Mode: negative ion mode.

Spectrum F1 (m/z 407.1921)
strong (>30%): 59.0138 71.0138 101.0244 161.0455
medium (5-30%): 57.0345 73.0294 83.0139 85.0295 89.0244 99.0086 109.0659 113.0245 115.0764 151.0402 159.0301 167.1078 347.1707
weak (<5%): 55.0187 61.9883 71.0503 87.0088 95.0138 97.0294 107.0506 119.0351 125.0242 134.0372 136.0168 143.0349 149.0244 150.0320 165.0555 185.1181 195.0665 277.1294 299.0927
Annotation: Likely formula C18H32O10 ([M-H]-, ion C18H31O10-). Energy setting: 27.5.
Annotated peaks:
  347.1707: C16H27O8- (loss of C2H4O2)
  185.1181: C10H17O3-
  167.1078: C10H15O2-
  161.0455: C6H9O5-
  159.0301: C6H7O5-
  151.0402: C8H7O3-
  115.0764: C6H11O2-
  113.0245: C5H5O3-
  109.0659: C7H9O-
  101.0244: C4H5O3-
  99.0086: C4H3O3-
  95.0138: C5H3O2-
  89.0244: C3H5O3-
  85.0295: C4H5O2-
  83.0139: C4H3O2-
  73.0294: C3H5O2-
  71.0138: C3H3O2-
  59.0138: C2H3O2-
  57.0345: C3H5O-

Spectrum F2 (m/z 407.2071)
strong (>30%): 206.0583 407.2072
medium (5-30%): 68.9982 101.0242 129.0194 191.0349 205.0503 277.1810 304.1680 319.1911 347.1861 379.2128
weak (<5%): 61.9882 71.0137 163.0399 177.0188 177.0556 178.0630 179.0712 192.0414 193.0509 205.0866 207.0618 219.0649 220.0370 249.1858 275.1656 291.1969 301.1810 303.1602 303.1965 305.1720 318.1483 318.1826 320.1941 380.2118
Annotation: Best ion formula, uncertain: C22H31O7-. Energy setting: 27.5.
Annotated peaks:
  407.2072: precursor
  379.2128: C21H31O6- (loss of CO)
  347.1861: C20H27O5- (loss of C2H4O2)
  319.1911: C19H27O4- (loss of C3H4O3)
  304.1680: C18H24O4-•
  303.1965: C19H27O3-
  303.1602: C18H23O4-
  301.1810: C19H25O3-
  291.1969: C18H27O3-
  277.1810: C17H25O3-
  275.1656: C17H23O3-
  249.1858: C16H25O2-
  206.0583: C11H10O4-•
  205.0503: C11H9O4-
  191.0349: C10H7O4-
  179.0712: C10H11O3-
  177.0556: C10H9O3-
  177.0188: C9H5O4-
  163.0399: C9H7O3-
  129.0194: C5H5O4-
  101.0242: C4H5O3-
  68.9982: C3HO2-

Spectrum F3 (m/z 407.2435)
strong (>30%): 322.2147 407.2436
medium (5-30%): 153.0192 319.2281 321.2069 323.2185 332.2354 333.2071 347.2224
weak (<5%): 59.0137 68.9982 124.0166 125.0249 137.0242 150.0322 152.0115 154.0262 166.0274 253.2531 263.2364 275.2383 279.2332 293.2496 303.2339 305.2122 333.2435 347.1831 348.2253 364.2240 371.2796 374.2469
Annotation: Best ion formula, uncertain: C23H35O6-. Energy setting: 27.5.
Annotated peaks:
  407.2436: precursor
  347.2224: C21H31O4- (loss of C2H4O2)
  333.2071: C20H29O4- (loss of C3H6O2)
  322.2147: C19H30O4-•
  321.2069: C19H29O4- (loss of C4H6O2)
  319.2281: C20H31O3- (loss of C3H4O3)
  153.0192: C7H5O4-

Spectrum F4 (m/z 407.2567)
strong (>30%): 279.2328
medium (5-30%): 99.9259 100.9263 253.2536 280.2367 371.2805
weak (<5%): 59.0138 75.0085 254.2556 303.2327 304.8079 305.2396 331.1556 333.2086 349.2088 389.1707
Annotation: Formula candidates: C20H40O6P- (44% of fragment height); C21H40ClO5- (55% of fragment height). If right, neutral C20H41O6P, [M-H]-. If C20H40O6P-: fragment formulas: 279.2328 C18H31O2-, 253.2536 C17H33O-. Energy setting: 27.5.

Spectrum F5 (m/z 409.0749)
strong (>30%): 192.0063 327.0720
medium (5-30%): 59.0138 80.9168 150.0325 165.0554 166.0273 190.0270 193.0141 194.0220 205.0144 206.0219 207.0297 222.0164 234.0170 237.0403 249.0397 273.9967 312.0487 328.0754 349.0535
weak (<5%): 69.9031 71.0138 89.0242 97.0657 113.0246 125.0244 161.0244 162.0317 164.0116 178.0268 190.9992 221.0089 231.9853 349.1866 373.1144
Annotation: Losses from the precursor: C2H4O2 to 349.0535. Low-mass fragments fit 59.0138 C2H3O2-. Energy setting: 27.5.

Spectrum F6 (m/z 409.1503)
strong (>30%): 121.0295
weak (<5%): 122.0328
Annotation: Composition C20H25O9-; not identified further. Energy setting: 27.5.
Annotated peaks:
  121.0295: C7H5O2-

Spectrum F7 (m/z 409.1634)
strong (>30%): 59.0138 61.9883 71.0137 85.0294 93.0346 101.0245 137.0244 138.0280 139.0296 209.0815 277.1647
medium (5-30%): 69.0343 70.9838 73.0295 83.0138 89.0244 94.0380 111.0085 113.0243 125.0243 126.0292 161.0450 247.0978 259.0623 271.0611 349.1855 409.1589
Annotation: Low-mass fragments fit 125.0243 C6H5O3-, 113.0243 C5H5O3-, 111.0085 C5H3O3-, 101.0245 C4H5O3-, 93.0346 C6H5O-, 89.0244 C3H5O3-, 85.0294 C4H5O2-, 83.0138 C4H3O2-, 73.0295 C3H5O2-, 71.0137 C3H3O2-, 69.0343 C4H5O-, 59.0138 C2H3O2-. Commonly read as 113.0243 (hexuronic acid or hexose fragment), 93.0346 (phenolate), though other structures fit. Energy setting: 27.5.

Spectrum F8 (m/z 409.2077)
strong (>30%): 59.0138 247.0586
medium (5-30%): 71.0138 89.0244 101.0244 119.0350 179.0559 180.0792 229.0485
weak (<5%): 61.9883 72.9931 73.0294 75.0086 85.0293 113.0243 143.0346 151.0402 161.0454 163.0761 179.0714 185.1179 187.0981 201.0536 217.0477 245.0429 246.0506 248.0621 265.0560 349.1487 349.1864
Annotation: Composition C18H33O10-; not identified further. Much of the strong signal is not assigned to this ion. Energy setting: 27.5.

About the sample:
Study organism: Ardisia japonica
Acquired on: Q Exactive
Dataset: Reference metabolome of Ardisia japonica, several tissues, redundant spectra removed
